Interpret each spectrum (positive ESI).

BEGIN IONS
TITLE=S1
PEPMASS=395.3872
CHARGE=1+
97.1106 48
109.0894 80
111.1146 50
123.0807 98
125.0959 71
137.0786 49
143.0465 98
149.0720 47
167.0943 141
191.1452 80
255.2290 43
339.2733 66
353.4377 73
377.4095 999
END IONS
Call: The ion is C26H51O2+. This scan alone may not settle the call. Much of the strong signal is not assigned to this ion. Elutes at 49.0 min.

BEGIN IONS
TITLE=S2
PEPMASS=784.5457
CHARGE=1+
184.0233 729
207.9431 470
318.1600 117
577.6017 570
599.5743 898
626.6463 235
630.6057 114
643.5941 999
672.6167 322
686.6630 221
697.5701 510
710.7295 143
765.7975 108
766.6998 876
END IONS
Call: The ion is C43H79NO9P+. This scan alone may not settle the call. Much of the strong signal is not assigned to this ion. Elutes at 51.1 min.

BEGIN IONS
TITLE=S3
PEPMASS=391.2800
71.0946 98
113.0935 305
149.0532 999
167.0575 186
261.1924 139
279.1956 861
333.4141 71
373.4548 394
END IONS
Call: Best ion formula, uncertain: C24H39O4+. This scan alone may not settle the call. Much of the strong signal is not assigned to this ion. Elutes at 48.4 min.

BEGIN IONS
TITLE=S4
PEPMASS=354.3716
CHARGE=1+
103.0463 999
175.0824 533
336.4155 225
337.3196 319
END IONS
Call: Best ion formula, uncertain: C23H48NO+. This scan alone may not settle the call. Elutes at 53.8 min.

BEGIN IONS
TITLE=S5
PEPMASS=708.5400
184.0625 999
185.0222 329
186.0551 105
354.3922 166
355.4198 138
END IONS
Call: Best ion formula, uncertain: C38H77NO8P+. The selected precursor is its M+2 isotope peak. Elutes at 53.0 min.

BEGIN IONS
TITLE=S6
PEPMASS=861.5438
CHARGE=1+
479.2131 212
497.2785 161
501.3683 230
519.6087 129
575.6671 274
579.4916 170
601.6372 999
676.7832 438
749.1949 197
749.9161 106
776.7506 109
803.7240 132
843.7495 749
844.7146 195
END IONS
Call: Best ion formula, uncertain: C43H83NaO13P+. Much of the strong signal is not assigned to this ion. Elutes at 48.2 min.

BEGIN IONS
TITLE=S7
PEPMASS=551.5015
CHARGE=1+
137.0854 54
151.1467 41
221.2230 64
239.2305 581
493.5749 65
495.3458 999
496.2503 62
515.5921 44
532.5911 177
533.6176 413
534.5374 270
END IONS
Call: The ion is C35H67O4+. This scan alone may not settle the call. Much of the strong signal is not assigned to this ion. Elutes at 52.7 min.

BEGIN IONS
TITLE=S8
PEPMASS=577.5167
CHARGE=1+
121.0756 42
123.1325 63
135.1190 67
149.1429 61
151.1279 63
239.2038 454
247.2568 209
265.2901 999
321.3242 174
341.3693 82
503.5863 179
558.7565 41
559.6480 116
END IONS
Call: The ion is C37H69O4+. This scan alone may not settle the call. Elutes at 53.3 min.

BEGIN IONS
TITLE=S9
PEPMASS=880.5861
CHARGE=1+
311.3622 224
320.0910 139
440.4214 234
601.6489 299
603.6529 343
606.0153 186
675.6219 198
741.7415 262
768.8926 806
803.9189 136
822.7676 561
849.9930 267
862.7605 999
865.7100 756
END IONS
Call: Best ion formula, uncertain: C45H87NO13P+. Much of the strong signal is not assigned to this ion. Elutes at 52.5 min.

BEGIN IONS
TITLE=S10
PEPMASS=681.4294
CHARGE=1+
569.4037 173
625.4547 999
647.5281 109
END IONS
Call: Candidate ion formulas, none certain: C32H67NaO11P+ (77% of fragment height). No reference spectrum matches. Elutes at 48.8 min.

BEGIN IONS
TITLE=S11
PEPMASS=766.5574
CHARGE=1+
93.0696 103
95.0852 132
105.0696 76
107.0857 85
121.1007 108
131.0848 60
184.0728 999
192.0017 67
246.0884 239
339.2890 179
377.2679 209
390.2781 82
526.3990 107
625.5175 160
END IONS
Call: By mass alone: 131.0848 C10H11+, 121.1007 C9H13+, 107.0857 C8H11+, 105.0696 C8H9+, 95.0852 C7H11+, 93.0696 C7H9+. No confident formula. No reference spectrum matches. Elutes at 48.8 min.

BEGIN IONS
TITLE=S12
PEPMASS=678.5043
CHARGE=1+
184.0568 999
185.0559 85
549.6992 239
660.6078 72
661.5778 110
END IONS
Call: Candidate ion formulas, none certain: C36H73NO8P+ (48% of fragment height). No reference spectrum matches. Elutes at 49.7 min.

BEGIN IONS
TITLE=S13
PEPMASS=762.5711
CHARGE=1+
184.0635 999
185.1040 71 C5H18N2O3P+
186.1060 44
575.6075 349
576.5673 106 C38H74NO2+
577.6357 566 C39H81N2+
606.7861 140
621.7448 237
649.6327 49
675.5896 115
704.6697 485
743.7206 50
744.7140 424
745.7222 152
END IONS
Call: Best ion formula, uncertain: C40H81N3O8P+. This ion alone may not settle the call. Elutes at 50.6 min.

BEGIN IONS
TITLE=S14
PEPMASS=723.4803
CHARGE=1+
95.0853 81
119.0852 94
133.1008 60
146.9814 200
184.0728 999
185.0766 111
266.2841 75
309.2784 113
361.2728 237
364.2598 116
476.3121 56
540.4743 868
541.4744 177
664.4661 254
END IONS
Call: By mass alone: 133.1008 C10H13+, 119.0852 C9H11+, 95.0853 C7H11+. No confident formula. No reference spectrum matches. Elutes at 48.3 min.

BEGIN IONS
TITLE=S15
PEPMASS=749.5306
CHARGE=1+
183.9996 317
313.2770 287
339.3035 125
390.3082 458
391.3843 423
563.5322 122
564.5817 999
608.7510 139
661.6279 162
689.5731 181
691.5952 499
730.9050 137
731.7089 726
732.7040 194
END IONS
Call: Best ion formula, uncertain: C40H78O10P+. Elutes at 48.9 min.

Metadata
Source: Homo sapiens
MS platform: LTQ Orbitrap Velos
Treatment: mock infection
Method: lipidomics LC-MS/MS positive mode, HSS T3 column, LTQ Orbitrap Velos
Time: 0 h
Material: primary human airway epithelial cells
Title: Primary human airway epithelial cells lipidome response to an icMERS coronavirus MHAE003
